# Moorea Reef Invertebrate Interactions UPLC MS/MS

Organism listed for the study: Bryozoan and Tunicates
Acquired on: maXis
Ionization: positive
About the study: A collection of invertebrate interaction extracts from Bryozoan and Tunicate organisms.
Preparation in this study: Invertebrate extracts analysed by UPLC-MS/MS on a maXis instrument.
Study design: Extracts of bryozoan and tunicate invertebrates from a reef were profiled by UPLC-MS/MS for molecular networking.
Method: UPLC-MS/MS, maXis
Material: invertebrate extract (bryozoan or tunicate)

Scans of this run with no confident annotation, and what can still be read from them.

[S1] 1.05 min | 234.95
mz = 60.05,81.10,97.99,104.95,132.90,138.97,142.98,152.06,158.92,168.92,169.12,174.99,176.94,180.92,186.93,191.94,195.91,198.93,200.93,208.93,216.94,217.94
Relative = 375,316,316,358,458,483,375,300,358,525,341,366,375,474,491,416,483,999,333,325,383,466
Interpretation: Likely inorganic or metal-containing ion. (p = 0.65)

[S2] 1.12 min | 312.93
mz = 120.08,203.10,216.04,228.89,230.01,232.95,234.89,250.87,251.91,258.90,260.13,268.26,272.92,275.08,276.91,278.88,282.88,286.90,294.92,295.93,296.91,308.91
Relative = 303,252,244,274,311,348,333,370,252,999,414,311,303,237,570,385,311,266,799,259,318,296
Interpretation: Likely inorganic or metal-containing ion. (p = 0.65)

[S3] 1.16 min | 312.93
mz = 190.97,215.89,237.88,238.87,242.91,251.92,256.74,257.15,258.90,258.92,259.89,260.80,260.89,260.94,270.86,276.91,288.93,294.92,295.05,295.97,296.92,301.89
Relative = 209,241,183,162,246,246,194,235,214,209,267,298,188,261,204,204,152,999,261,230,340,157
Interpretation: Likely inorganic or metal-containing ion. (p = 0.65)

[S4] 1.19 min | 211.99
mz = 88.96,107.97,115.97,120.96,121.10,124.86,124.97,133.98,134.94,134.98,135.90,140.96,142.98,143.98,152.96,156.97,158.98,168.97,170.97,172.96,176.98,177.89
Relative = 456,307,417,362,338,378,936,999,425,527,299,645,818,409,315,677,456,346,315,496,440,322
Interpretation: Likely inorganic or metal-containing ion. (p = 0.65)

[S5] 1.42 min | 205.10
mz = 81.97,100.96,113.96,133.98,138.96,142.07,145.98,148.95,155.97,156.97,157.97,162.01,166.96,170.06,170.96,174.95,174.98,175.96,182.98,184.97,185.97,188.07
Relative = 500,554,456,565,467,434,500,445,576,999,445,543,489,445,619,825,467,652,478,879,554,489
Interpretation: Best ion formula, uncertain: C11H13N2O2+. This scan alone may not settle the call.

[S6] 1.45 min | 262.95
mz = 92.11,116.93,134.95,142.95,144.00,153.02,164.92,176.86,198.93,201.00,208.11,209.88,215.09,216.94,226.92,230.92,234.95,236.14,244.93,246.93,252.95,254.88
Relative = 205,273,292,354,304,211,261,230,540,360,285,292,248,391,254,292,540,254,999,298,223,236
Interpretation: Likely inorganic or metal-containing ion. (p = 0.65)

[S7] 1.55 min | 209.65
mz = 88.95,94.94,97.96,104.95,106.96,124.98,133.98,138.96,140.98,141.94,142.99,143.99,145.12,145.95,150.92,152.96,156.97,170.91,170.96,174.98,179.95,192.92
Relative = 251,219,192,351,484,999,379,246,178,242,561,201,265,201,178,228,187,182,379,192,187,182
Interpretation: Likely inorganic or metal-containing ion. (p = 0.65)

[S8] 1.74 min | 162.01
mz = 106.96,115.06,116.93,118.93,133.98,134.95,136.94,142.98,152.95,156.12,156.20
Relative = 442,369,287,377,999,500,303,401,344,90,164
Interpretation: Likely inorganic or metal-containing ion. (p = 0.65)

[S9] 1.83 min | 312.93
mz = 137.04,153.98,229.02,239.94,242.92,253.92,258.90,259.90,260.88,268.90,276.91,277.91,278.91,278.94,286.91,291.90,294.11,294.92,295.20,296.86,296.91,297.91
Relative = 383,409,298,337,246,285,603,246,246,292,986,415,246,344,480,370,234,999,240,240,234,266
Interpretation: Likely inorganic or metal-containing ion. (p = 0.65)

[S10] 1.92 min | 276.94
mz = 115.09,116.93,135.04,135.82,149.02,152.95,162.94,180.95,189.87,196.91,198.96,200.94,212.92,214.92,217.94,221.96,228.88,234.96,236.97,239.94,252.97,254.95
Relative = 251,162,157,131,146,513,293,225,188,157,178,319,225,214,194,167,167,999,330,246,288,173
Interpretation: Likely inorganic or metal-containing ion. (p = 0.65)

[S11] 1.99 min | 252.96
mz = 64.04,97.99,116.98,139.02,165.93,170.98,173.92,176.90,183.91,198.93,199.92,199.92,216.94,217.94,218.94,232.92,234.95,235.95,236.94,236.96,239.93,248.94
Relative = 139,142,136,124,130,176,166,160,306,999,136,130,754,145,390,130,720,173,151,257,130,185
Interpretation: Likely inorganic or metal-containing ion. (p = 0.65)

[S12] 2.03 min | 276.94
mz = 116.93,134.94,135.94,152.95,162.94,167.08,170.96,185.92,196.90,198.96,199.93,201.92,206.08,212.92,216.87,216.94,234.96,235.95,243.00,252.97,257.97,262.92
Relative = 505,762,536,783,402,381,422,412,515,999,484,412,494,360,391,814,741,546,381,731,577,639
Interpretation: Likely inorganic or metal-containing ion. (p = 0.65)

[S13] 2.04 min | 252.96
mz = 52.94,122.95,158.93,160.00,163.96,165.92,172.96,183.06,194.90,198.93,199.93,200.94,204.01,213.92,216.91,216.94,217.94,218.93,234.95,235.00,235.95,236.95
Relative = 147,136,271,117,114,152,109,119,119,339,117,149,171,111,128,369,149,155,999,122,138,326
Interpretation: Likely inorganic or metal-containing ion. (p = 0.65)

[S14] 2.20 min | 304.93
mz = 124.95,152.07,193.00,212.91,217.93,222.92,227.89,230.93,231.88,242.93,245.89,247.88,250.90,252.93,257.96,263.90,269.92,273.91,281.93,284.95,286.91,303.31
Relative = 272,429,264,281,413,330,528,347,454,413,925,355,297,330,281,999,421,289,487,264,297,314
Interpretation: Likely inorganic or metal-containing ion. (p = 0.65)

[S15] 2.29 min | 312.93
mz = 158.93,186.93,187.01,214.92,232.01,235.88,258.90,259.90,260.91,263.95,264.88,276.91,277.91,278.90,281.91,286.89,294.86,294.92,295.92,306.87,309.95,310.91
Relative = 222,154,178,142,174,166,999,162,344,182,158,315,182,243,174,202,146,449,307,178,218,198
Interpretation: Likely inorganic or metal-containing ion. (p = 0.65)
